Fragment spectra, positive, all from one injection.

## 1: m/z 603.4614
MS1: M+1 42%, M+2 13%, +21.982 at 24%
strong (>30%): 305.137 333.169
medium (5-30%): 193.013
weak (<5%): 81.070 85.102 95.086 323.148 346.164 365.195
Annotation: Composition C37H63O6+; not identified further. Retention 11.7 min. Collision energy 25.

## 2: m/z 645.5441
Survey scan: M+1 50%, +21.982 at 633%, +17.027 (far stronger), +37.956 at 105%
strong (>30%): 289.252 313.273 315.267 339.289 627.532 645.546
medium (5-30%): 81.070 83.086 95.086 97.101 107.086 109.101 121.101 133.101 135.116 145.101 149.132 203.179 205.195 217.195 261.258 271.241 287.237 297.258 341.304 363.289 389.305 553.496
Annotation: C41H73O5+; most likely C41H72O5 as [M+H]+. No structure assigned. Likely class: Glycerolipids. Estimated probability 0.90. Retention 11.7 min. Collision energy 25.
Fragment ions: 645.546 = C41H73O5+ precursor; 553.496 = C38H65O2+ loss of C3H8O3; 389.305 = C25H41O3+; 363.289 = C23H39O3+; 341.304 = C21H41O3+; 339.289 = C21H39O3+; 313.273 = C19H37O3+; 297.258 = C22H33+; 289.252 = C20H33O+; 287.237 = C20H31O+; 261.258 = C19H33+; 217.195 = C16H25+; 205.195 = C15H25+; 203.179 = C15H23+; 149.132 = C11H17+; 145.101 = C11H13+; 135.116 = C10H15+; 133.101 = C10H13+; 121.101 = C9H13+; 109.101 = C8H13+; 107.086 = C8H11+; 97.101 = C7H13+; 95.086 = C7H11+; 83.086 = C6H11+; 81.070 = C6H9+

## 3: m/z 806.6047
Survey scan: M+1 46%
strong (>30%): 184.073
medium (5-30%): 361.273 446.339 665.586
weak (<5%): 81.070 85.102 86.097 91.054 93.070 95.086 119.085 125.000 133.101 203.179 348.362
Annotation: Best ion formula, uncertain: C47H85NO7P+. Estimated probability 0.89. Retention 11.7 min. Collision energy 25.
Fragment ions: 446.339 = C24H49NO4P+; 361.273 = C23H37O3+; 184.073 = C5H15NO4P+; 86.097 = C5H12N+

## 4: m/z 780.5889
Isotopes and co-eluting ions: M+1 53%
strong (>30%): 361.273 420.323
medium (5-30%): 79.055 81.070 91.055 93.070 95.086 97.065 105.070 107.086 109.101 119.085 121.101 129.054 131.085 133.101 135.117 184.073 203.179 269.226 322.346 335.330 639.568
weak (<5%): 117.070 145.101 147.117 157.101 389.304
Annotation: Composition C45H83NO7P+; not identified further. Estimated probability 1.00. Retention 11.8 min. Collision energy 25.
Fragment ions: 420.323 = C22H47NO4P+; 322.346 = C22H44N+; 203.179 = C15H23+; 157.101 = C12H13+; 147.117 = C11H15+; 145.101 = C11H13+; 135.117 = C10H15+; 133.101 = C10H13+; 131.085 = C10H11+; 129.054 = C6H9O3+; 121.101 = C9H13+; 119.085 = C9H11+; 117.070 = C9H9+; 109.101 = C8H13+; 107.086 = C8H11+; 105.070 = C8H9+; 97.065 = C6H9O+; 95.086 = C7H11+; 93.070 = C7H9+; 91.055 = C7H7+; 81.070 = C6H9+; 79.055 = C6H7+

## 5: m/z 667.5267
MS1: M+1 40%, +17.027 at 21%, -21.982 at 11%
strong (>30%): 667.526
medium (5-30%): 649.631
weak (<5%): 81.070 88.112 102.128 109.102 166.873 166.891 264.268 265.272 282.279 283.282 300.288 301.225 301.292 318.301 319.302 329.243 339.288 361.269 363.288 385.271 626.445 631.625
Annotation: Best ion formula, uncertain: C41H72NaO5+. This scan alone may not settle the call. Retention 11.8 min. Collision energy 25.

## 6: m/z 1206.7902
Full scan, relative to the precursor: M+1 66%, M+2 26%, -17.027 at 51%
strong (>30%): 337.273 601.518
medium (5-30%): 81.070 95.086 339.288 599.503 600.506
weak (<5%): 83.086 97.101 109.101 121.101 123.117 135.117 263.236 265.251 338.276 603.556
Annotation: Best ion formula, uncertain: C63H118NO16P2+. Much of the strong signal is not assigned to this ion. Retention 11.8 min. Collision energy 25.

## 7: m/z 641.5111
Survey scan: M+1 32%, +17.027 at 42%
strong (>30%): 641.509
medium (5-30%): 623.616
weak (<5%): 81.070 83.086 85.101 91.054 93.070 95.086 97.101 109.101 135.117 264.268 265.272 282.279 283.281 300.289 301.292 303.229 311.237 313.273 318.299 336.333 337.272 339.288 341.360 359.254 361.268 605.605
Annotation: Composition C39H70NaO5+; not identified further. This scan alone may not settle the call. Retention 11.8 min. Collision energy 25.

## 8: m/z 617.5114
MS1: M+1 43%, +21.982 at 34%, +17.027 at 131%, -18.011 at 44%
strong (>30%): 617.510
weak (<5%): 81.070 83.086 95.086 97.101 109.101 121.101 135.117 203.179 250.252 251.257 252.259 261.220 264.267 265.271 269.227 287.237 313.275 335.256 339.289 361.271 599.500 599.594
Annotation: Composition C37H70NaO5+; not identified further. This scan alone may not settle the call. Estimated probability 0.97. Retention 11.8 min. Collision energy 25.
Fragment ions: 617.510 = C37H70NaO5+ precursor; 599.500 = C37H68NaO4+ loss of H2O; 361.271 = C21H38NaO3+; 335.256 = C19H36NaO3+; 313.275 = C19H37O3+; 287.237 = C20H31O+; 269.227 = C20H29+; 261.220 = C16H30NaO+; 203.179 = C15H23+; 135.117 = C10H15+; 121.101 = C9H13+; 109.101 = C8H13+; 97.101 = C7H13+; 95.086 = C7H11+; 83.086 = C6H11+; 81.070 = C6H9+

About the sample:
MS platform: Thermo Q Exactive Plus Orbitrap
Study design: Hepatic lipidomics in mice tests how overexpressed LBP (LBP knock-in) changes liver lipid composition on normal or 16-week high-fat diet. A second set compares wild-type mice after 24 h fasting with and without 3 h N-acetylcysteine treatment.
Method: positive mode, reversed phase C18
Run type: pooled QC
Sample: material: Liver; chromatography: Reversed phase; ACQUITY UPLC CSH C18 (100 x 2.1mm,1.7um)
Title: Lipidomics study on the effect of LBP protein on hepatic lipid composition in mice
